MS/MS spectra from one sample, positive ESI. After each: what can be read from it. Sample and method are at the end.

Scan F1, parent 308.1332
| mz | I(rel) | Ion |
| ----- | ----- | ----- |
| 70.065 | 7 | C4H8N+ |
| 81.034 | 31 | C5H5O+ |
| 84.081 | 40 | C5H10N+ |
| 85.029 | 10 | C4H5O2+ |
| 97.029 | 10 | C5H5O2+ |
| 116.071 | 7 | C5H10NO2+ |
| 122.071 | 41 |  |
| 128.071 | 18 | C6H10NO2+ |
| 130.086 | 25 | C6H12NO2+ |
| 144.066 | 13 | C6H10NO3+ |
| 170.064 | 62 |  |
| 188.074 | 100 |  |
| 224.092 | 7 | C11H14NO4+ loss of CH8O4 |
| 225.123 | 10 |  |
| 242.103 | 19 | C11H16NO5+ loss of CH6O3 |
| 254.101 | 7 | C12H16NO5+ loss of 3 H2O |
| 272.113 | 30 | C12H18NO6+ loss of 2 H2O |
| 273.113 | 6 |  |
| 289.139 | 11 |  |
| 290.123 | 52 | C12H20NO7+ loss of H2O |
| 291.125 | 7 |  |
| 308.132 | 46 | C12H22NO8+ (precursor) |
Interpretation: Likely formula C12H21NO8 ([M+H]+, ion C12H22NO8+). This scan alone may not settle the call. Eluted at 19 s.

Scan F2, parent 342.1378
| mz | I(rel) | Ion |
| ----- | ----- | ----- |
| 70.065 | 26 | C4H8N+ |
| 81.034 | 19 | C5H5O+ |
| 84.081 | 37 | C5H10N+ |
| 85.029 | 39 | C4H5O2+ |
| 97.028 | 38 | C5H5O2+ |
| 110.071 | 25 |  |
| 111.044 | 14 | C6H7O2+ |
| 114.066 | 42 |  |
| 118.086 | 19 | C5H12NO2+ |
| 127.039 | 42 | C6H7O3+ |
| 130.086 | 18 | C6H12NO2+ |
| 136.062 | 25 |  |
| 145.050 | 24 | C6H9O4+ |
| 156.077 | 20 |  |
| 162.076 | 21 | C6H12NO4+ |
| 166.062 | 17 | C9H10O3+• |
| 174.077 | 15 | C7H12NO4+ |
| 253.154 | 53 |  |
| 306.118 | 38 | C12H20NO8+ loss of 2 H2O |
| 324.129 | 100 | C12H22NO9+ loss of H2O |
| 325.137 | 26 |  |
| 342.137 | 44 | C12H24NO10+ (precursor) |
Interpretation: Likely formula C12H23NO10 ([M+H]+, ion C12H24NO10+). This scan alone may not settle the call. Eluted at 19 s.

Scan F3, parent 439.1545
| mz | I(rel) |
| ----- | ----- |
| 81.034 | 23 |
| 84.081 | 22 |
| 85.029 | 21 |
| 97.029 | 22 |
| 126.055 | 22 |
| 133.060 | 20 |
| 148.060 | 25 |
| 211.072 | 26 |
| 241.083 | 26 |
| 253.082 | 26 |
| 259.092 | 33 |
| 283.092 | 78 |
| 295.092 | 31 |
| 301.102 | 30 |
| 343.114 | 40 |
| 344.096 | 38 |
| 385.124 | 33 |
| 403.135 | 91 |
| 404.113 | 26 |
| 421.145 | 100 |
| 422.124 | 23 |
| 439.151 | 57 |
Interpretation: Precursor loses H2O to 421.145, 2 H2O to 403.135, 3 H2O to 385.124, C6H12O6 to 259.092. Small ions: 85.029 C4H5O2+, 84.081 C5H10N+. Possible markers: 84.081 (lysine or pipecolate immonium). Ranked ion formulas (unconfirmed): C20H27N2O7S+ (score 0.12, explains 90%). Eluted at 20 s.

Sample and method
Sample origin: Mus musculus
Mass spectrometer: Q Exactive
Preparation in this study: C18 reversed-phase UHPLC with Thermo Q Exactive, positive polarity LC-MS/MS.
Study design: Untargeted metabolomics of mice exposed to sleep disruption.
Strain: C57BL/6N
Method: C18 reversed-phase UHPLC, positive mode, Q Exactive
Treatment: sleep disruption (group not specified)
Dataset: ONR MouseStudy
Accession: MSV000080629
